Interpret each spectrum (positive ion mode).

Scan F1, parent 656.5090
strong (>30%): 236.1490 [C10H22NO5+]
medium (5-30%): 656.5101 [C37H70NO8+ precursor] 390.2490 [C19H36NO7+] 144.1018 502.4093 [C28H56NO6+] 484.4017 58.0655 91.8701 494.3629 610.1392 69.0701 [C5H9+] 527.3307 539.8813 454.6511 351.9235 91.0974 433.1833 421.1190
-> Best ion formula, uncertain: C37H70NO8+. (p = 0.50). Observed at 530 s.

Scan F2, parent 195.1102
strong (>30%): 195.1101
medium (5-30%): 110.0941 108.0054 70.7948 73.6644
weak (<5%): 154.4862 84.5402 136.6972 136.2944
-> C8H16N2NaO2+; most likely C8H16N2O2 as [M+Na]+. No structure assigned. Observed at 701 s.

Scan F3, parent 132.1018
strong (>30%): 73.0287 [C3H5O2+ (C3H9N lost)] 132.1019 [C6H14NO2+ precursor] 62.9295 121.9661 60.0812 [C3H10N+ (C3H4O2 lost)]
-> C6H14NO2+; most likely C6H14NO2 as [M]+. No structure assigned. (p = 0.80). Observed at 703 s.
Chance of each structure: 0.44 2-formyloxyethyl(trimethyl)azanium, C[N+](C)(C)CCOC=O as [M]+ | 0.11 Beta-alanine betaine, C[N+](C)(C)CCC(=O)[O-] as [M+H]+ | 0.45 none of these

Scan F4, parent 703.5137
strong (>30%): 367.2459 [C19H36NaO5+] 703.5122 [C40H72NaO8+ precursor]
medium (5-30%): 423.2715 [C22H40NaO6+] 337.2730 [C21H37O3+] 81.0700 [C6H9+] 95.0857 [C7H11+] 69.0704 [C5H9+] 67.0546 [C5H7+]
weak (<5%): 91.8653 109.1013 [C8H13+] 57.0340 219.9771 55.0546 133.1013 91.0540 175.8928
-> Best ion formula, uncertain: C40H72NaO8+. Observed at 536 s.

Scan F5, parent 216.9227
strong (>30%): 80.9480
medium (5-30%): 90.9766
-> Likely salt cluster ion: C2H2O4ClNa4+. (p = 0.97). Observed at 708 s.

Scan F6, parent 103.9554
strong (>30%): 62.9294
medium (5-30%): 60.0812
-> Likely inorganic or metal-containing ion. This scan alone may not settle the call. (p = 0.78). Observed at 704 s.

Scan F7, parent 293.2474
strong (>30%): 81.0700 [C6H9+] 95.0855 [C7H11+] 67.0545 [C5H7+] 109.1011 [C8H13+]
medium (5-30%): 123.1167 [C9H15+] 293.2460 [C19H33O2+ precursor] 137.1327 [C10H17+] 93.0698 [C7H9+] 121.1009 135.1167 173.1323 69.0701 [C5H9+] 243.2114 [C18H27+ (CH6O2 lost)] 261.2214 [C18H29O+ (CH4O lost)] 163.1115 [C11H15O+] 145.1010 [C11H13+] 79.0542 [C6H7+] 131.0853 [C10H11+]
-> A weak lead: FA 18:3 methyl ester, C19H32O2, [M+H]+. (p = 0.59). Observed at 525 s.

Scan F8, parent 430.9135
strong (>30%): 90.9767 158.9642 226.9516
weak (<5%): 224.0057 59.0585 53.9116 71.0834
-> Likely salt cluster ion: C6H6O12Na7+. (p = 0.84). Observed at 643 s.

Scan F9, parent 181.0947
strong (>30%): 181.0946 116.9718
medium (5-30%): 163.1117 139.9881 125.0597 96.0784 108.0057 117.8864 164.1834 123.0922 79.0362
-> Best ion formula, uncertain: C7H14N2NaO2+. Observed at 532 s.

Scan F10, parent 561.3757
strong (>30%): 561.3747 [C31H54NaO7+ precursor] 225.1091 [C10H18NaO4+]
medium (5-30%): 249.1095 [C12H18NaO4+] 91.8663 281.1354 [C13H22NaO5+] 81.0699 [C6H9+] 357.0464 109.1006 [C8H13+] 552.0577 357.2379 286.2490 95.0856 [C7H11+] 337.2716 [C19H38NaO3+] 512.4033 69.0700 [C5H9+]
-> Best ion formula, uncertain: C31H54NaO7+. Observed at 529 s.

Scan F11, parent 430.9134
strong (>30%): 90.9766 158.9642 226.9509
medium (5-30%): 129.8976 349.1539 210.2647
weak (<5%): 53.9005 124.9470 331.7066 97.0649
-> Likely salt cluster ion: C6H6O12Na7+. (p = 0.84). Observed at 665 s.

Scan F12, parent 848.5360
strong (>30%): 97.0648 [C6H9O+] 115.0753 [C6H11O2+]
medium (5-30%): 69.0702 [C5H9+] 129.0909 [C7H13O2+] 211.1327 [C12H19O3+] 55.0183 [C3H3O+]
weak (<5%): 229.1434 [C12H21O4+]
-> Best ion formula, uncertain: C43H78NO15+. (p = 0.64). Observed at 524 s.
Chance of each structure for C43H74O15 [M+NH4]+: 0.13 COC(=O)CCCCCOC(=O)CCCCCOC(=O)CCCCCOC(=O)CCCCCOC(=O)CCCCCOC(=O)CCCCCOC(=O)CCCCCO (in silico) | 0.03 COCCCCCC(=O)OCCCCCC(=O)OCCCCCC(=O)OCCCCCC(=O)OCCCCCC(=O)OCCCCCC(=O)OCCCCCC(=O)O | 0.84 none of these

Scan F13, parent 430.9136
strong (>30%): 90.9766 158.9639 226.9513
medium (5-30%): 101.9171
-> Likely salt cluster ion: C6H6O12Na7+. (p = 0.84). Observed at 598 s.

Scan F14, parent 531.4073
strong (>30%): 105.0004 [C3H5O2S+]
medium (5-30%): 57.0703 [C4H9+] 71.0858 [C5H11+] 73.0286 [C3H5O2+] 85.1012 [C6H13+] 77.0057 [C2H5OS+] 345.2091 [C18H33O4S+] 97.1012 [C7H13+] 69.0701 [C5H9+]
weak (<5%): 123.0114 111.1167 83.0854 353.0373 428.0476
-> [M+H]+ of C30H58O5S; probably CCCCCCCCCCCCOC(=O)CCSCCC(=O)OCCCCCCC(O)CCCCC or a near isomer. (p = 0.86). Observed at 585 s.
Chance of each structure for C30H58O5S [M+H]+: 0.30 Didodecyl 3,3'-sulphinylbispropionate, CCCCCCCCCCCCOC(=O)CC[S+]([O-])CCC(=O)OCCCCCCCCCCCC | 0.05 CCCCCCCCCCCCOC(=O)CCSCCC(=O)OCCCCCCC(O)CCCCC | 0.04 CCCCCCCCCCCCOC(=O)CCSCC(O)C(=O)OCCCCCCCCCCCC | 0.03 CC(C)CCCCCCCCCOC(=O)CC[S+]([O-])CCC(=O)OCCCCCCCCCC(C)C (in silico) | 0.03 CCCCCCCCCCCCOC(=O)CCSCCC(=O)OCCCCCCCCCCCCO (in silico) | 0.55 none of these

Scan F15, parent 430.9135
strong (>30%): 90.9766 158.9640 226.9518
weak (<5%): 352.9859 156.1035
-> Likely salt cluster ion: C6H6O12Na7+. (p = 0.84). Observed at 687 s.

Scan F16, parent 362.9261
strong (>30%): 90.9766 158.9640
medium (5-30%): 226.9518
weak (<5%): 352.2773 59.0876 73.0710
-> Likely salt cluster ion: C5H5O10Na6+. (p = 0.94). Observed at 671 s.

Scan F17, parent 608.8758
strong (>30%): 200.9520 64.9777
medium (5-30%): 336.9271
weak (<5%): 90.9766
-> Likely inorganic or metal-containing ion. (p = 0.80). Observed at 710 s.

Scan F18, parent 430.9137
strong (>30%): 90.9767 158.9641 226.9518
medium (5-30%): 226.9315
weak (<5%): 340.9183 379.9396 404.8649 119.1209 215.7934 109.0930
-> Likely salt cluster ion: C6H6O12Na7+. (p = 0.84). Observed at 621 s.

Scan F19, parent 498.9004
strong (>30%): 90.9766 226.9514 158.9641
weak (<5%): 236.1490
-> Likely salt cluster ion: C7H3O10F6Na6+. (p = 0.96). Observed at 710 s.

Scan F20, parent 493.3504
strong (>30%): 493.3481 [C27H50NaO6+ precursor]
medium (5-30%): 452.3204 181.0833 [C8H14NaO3+] 109.1013 [C8H13+] 67.0544 [C5H7+] 237.1091 [C11H18NaO4+] 95.0855 [C7H11+]
weak (<5%): 313.2724 83.0854 [C6H11+] 81.0699 [C6H9+] 305.1678 451.3154 130.9767 76.9965
-> Best ion formula, uncertain: C27H50NaO6+. This spectrum alone may not be enough to confirm it. (p = 0.76). Observed at 527 s.

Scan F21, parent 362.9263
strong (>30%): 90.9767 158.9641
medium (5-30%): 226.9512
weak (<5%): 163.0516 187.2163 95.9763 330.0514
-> Likely salt cluster ion: C5H5O10Na6+. (p = 0.94). Observed at 626 s.

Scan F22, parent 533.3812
strong (>30%): 533.3810 [C30H54NaO6+ precursor] 195.0991 [C9H16NaO3+]
medium (5-30%): 339.2894 [C21H39O3+] 251.1256 [C12H20NaO4+]
weak (<5%): 83.0857 [C6H11+] 69.0701 [C5H9+] 81.0699 [C6H9+] 109.1012 [C8H13+] 95.0854 [C7H11+] 121.1008 97.1011 [C7H13+] 361.2710 [C21H38NaO3+] 57.0703 57.0340 221.1164 91.8690 67.0547
-> Best ion formula, uncertain: C30H54NaO6+. Observed at 539 s.

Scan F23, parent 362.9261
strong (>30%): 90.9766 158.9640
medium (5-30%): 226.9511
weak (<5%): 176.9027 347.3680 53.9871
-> Likely salt cluster ion: C5H5O10Na6+. (p = 0.94). Observed at 693 s.

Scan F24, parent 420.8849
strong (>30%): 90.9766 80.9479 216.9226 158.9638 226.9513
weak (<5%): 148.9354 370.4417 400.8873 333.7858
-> Likely inorganic or metal-containing ion. (p = 0.80). Observed at 709 s.

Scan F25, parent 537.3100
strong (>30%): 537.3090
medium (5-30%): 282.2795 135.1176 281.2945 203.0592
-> Best ion formula, uncertain: C31H47NaO4P+. Another ion of the same compound would help confirm this. Observed at 533 s.

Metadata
Source given for the study: environmental samples
Acquired on: Q Exactive
Study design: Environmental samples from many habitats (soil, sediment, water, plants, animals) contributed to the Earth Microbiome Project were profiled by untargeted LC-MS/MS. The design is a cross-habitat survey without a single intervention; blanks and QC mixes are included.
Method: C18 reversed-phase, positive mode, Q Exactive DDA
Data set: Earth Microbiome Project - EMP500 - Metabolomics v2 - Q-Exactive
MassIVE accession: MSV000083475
